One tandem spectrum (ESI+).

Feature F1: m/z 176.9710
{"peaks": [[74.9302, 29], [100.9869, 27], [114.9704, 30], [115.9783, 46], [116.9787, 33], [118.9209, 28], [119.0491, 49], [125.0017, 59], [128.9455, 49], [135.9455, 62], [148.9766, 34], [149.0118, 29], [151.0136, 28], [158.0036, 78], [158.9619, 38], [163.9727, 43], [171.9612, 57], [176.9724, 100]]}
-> Ion formula probably CH7O6P2+. Some main peaks are unassigned, so the spectrum may be mixed. Elutes at 0.5 min.

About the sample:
Instrument: maXis
Study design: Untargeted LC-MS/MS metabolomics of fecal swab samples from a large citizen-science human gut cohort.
Run type: blank
Data set: AmericanGut3K dataset
